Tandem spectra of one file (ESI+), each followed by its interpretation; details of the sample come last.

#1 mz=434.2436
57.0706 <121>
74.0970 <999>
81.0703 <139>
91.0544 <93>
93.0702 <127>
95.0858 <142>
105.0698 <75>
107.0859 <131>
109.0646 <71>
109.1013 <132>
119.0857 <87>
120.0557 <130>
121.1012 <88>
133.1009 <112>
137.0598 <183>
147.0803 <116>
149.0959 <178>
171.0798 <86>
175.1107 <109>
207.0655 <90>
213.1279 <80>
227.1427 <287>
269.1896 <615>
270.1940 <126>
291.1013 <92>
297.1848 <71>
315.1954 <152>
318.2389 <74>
Small ions: 120.0557 C6H6N3+, 109.1013 C8H13+, 107.0859 C8H11+, 95.0858 C7H11+, 93.0702 C7H9+, 91.0544 C7H7+, 81.0703 C6H9+, 74.0970 C4H12N+. Tentative formulas, best first: C26H32N3O3+ 0.87. Top candidate: [M+H]+ of C26H31N3O3. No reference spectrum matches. Observed at 536 s.

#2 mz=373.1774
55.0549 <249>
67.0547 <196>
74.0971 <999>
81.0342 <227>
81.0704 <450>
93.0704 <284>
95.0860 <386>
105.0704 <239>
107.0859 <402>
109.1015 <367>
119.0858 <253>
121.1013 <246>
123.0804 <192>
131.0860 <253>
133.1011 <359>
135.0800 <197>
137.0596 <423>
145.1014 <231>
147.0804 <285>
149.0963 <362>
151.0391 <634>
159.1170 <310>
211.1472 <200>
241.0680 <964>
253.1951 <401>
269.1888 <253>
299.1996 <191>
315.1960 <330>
C20H30KO4+; most likely C20H30O4 as [M+K]+. No structure assigned. This ion alone may not settle the call. Observed at 536 s.

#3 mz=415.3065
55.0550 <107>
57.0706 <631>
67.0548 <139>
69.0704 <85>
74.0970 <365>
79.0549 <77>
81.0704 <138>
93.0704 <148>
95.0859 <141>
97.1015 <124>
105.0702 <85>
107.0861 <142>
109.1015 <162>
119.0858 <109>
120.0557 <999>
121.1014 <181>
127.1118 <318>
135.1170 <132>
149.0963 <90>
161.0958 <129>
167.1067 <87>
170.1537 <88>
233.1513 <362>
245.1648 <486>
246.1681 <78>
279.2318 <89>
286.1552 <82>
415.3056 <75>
Small ions: 127.1118 C8H15O+, 120.0557 C6H6N3+, 109.1015 C8H13+, 107.0861 C8H11+, 95.0859 C7H11+, 93.0704 C7H9+, 74.0970 C4H12N+, 67.0548 C5H7+. No formula scored well. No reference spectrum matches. Observed at 537 s.

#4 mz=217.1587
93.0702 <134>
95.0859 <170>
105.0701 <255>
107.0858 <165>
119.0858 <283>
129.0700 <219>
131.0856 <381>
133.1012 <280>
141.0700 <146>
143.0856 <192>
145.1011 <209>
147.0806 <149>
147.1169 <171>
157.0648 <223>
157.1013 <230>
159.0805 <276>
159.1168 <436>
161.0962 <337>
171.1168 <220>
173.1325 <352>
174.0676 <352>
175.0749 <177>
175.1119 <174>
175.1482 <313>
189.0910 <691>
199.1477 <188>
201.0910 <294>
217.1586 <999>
Mass differences fit H2O to 199.1477, C2H2O to 175.1482, C2H6O to 171.1168, C4H8 to 161.0962. The ion is C15H21O+. Observed at 538 s.

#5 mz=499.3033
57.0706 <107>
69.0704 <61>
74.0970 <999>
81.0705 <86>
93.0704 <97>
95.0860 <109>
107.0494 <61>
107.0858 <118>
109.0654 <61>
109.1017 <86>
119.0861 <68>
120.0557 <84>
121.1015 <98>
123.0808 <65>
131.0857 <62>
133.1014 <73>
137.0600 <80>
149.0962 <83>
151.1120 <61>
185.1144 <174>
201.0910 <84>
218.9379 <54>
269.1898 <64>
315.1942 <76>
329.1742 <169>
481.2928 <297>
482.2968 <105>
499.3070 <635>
Best ion formula, uncertain: C30H43O6+. This scan alone may not settle the call. Observed at 538 s.

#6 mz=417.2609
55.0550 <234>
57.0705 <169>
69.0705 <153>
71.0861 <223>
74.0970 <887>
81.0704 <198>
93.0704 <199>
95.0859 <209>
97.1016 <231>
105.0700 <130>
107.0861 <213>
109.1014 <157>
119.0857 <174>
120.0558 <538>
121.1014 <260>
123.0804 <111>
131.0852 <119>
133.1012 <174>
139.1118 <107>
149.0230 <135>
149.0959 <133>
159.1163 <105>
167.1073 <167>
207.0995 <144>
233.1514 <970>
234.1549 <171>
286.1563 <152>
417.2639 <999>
Best ion formula, uncertain: C23H38NaO5+. Observed at 539 s.

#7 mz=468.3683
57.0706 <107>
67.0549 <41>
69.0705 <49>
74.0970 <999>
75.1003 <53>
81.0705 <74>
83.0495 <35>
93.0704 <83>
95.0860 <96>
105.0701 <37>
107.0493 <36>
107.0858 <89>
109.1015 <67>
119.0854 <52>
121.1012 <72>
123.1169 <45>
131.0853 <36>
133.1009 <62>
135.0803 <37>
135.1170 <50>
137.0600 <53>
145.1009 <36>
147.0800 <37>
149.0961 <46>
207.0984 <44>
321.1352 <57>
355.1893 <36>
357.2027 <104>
Best ion formula, uncertain: C27H50NO5+. Observed at 539 s.

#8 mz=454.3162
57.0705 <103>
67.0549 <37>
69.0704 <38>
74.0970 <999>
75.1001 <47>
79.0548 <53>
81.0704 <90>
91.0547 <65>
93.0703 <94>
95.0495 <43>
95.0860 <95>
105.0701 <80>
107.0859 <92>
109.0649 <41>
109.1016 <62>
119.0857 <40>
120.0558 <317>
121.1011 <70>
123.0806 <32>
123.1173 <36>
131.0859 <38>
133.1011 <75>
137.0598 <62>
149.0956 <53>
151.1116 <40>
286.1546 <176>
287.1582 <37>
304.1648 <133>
Best ion formula, uncertain: C25H44NO6+. Observed at 540 s.

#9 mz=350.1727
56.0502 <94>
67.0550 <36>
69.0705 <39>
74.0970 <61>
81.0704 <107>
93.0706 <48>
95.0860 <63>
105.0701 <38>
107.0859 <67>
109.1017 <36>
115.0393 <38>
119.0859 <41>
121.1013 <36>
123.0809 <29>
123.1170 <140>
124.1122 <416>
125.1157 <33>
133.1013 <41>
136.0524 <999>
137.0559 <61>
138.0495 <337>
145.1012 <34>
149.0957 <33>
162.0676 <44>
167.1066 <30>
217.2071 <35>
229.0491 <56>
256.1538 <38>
Small ions: 124.1122 C8H14N+, 123.1170 C9H15+, 107.0859 C8H11+, 95.0860 C7H11+, 81.0704 C6H9+, 74.0970 C4H12N+. No formula scored well. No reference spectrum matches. Observed at 540 s.

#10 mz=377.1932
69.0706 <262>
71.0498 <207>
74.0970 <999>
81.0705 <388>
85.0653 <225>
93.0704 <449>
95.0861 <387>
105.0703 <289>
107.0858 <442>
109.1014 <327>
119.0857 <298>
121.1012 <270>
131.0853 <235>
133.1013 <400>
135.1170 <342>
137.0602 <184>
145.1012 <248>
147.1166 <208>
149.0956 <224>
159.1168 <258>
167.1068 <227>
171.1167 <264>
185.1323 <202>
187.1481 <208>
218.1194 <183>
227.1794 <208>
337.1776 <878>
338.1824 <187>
Best ion formula, uncertain: C19H30NaO6+. This ion alone may not settle the call. Observed at 541 s.

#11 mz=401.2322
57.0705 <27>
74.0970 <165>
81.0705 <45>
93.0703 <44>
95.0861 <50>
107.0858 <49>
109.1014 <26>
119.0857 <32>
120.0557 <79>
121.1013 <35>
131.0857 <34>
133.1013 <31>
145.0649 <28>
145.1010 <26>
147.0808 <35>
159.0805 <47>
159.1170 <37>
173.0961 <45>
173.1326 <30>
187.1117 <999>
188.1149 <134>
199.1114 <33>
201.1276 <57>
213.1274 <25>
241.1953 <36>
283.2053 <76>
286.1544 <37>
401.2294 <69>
[M+H]+ of C24H32O5; a weak lead is Abiesadine q, CC(C)c1ccc2c(c1)C(=O)CC1C(C)(COC(=O)CCC(=O)O)CCCC21C or something close to it. Class: Prenol lipids. Observed at 542 s.
Structure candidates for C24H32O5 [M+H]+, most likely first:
42% Abiesadine q, CC(C)c1ccc2c(c1)C(=O)CC1C(C)(COC(=O)CCC(=O)O)CCCC21C
4% COC(=O)CC(=O)OCC1(C)CCCC2(C)c3ccc(C(C)C)cc3C(=O)CC12 (in silico)
54% none of these

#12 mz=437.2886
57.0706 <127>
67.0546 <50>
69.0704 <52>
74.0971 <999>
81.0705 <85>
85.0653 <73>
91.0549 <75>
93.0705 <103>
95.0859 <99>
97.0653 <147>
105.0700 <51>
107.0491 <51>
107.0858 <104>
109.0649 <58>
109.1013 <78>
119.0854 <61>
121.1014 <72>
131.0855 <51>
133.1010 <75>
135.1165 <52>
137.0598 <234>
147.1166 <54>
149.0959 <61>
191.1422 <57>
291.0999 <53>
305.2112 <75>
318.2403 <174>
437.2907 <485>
Small ions: 109.1013 C8H13+, 107.0858 C8H11+, 97.0653 C6H9O+, 95.0859 C7H11+, 93.0705 C7H9+, 91.0549 C7H7+, 81.0705 C6H9+, 74.0971 C4H12N+. No formula scored well. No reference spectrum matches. Observed at 542 s.

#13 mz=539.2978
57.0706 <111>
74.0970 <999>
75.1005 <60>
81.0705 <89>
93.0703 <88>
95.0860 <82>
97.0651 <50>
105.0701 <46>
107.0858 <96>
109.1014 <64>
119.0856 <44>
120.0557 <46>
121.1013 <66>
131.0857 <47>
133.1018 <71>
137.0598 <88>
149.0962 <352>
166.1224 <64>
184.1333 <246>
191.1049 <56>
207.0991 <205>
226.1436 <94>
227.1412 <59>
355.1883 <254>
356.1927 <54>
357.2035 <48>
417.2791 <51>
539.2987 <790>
Best ion formula, uncertain: C30H44NaO7+. Observed at 543 s.

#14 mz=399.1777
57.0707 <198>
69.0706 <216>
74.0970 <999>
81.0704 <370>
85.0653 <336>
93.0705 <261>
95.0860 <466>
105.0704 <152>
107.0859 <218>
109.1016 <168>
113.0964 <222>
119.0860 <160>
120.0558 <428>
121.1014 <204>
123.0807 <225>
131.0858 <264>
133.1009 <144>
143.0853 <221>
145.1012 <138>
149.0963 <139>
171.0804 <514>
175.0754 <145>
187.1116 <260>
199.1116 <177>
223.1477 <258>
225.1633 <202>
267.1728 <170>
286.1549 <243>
Best ion formula, uncertain: C21H28NaO6+. Observed at 544 s.

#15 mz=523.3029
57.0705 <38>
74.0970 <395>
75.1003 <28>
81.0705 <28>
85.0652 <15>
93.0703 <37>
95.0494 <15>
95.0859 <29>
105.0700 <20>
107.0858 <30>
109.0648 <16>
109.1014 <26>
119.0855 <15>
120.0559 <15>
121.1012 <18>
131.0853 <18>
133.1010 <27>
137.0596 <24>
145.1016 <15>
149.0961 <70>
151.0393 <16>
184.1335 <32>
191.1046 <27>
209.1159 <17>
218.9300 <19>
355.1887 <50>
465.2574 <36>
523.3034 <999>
Best ion formula, uncertain: C30H44NaO6+. This ion alone may not settle the call. Observed at 546 s.

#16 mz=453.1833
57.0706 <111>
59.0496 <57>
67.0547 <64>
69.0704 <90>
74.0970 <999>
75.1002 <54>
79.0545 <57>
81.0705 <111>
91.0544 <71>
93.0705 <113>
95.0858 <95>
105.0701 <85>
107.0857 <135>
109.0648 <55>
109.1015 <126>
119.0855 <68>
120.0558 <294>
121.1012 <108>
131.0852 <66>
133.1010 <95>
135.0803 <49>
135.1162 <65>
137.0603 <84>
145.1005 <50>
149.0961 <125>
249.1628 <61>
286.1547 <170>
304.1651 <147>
Small ions: 120.0558 C6H6N3+, 109.1015 C8H13+, 107.0857 C8H11+, 95.0858 C7H11+, 93.0705 C7H9+, 81.0705 C6H9+, 74.0970 C4H12N+, 69.0704 C5H9+. No formula scored well. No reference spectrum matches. Observed at 546 s.

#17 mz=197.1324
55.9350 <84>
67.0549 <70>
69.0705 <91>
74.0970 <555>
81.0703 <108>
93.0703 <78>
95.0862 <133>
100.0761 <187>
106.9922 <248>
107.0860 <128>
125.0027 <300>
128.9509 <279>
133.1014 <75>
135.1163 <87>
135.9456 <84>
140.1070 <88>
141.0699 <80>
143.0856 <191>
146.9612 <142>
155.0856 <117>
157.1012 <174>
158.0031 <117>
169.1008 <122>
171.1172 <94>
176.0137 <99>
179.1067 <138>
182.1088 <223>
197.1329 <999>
Mass differences fit C2H4 to 169.1008, C3H6 to 155.0856, C4H8 to 141.0699. The ion is C15H17+. This scan alone may not settle the call. Observed at 546 s.

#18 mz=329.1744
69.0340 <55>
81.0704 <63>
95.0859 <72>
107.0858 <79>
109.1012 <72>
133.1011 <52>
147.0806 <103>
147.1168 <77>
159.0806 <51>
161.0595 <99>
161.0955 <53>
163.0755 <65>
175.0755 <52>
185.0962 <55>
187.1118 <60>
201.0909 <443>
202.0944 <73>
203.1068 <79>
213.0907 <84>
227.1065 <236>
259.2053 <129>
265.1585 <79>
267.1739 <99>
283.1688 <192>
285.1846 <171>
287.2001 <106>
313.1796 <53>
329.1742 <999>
Mass differences fit CO2 to 285.1846, CH2O2 to 283.1688, CH2O2 + H2O to 265.1585. C20H25O4+; most likely C20H24O4 as [M+H]+. No structure assigned. Observed at 547 s.

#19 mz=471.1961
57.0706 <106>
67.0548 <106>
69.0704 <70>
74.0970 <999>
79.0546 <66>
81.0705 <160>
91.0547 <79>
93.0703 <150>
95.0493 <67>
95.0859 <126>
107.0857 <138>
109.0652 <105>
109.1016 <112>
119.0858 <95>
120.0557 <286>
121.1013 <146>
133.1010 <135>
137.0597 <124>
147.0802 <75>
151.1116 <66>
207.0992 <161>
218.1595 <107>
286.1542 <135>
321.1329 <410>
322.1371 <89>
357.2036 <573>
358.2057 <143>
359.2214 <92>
Small ions: 120.0557 C6H6N3+, 109.1016 C8H13+, 107.0857 C8H11+, 95.0859 C7H11+, 93.0703 C7H9+, 81.0705 C6H9+, 74.0970 C4H12N+, 67.0548 C5H7+. No formula scored well. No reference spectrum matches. Observed at 547 s.

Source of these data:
Source given for the study: environmental samples
MS platform: Q Exactive HF
Preparation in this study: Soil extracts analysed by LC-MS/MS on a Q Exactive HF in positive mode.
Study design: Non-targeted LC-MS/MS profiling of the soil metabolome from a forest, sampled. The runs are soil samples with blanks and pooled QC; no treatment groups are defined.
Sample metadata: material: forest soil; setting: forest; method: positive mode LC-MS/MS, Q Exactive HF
Project: Tuebingen Forest Soil Meta-Metabolome
Repository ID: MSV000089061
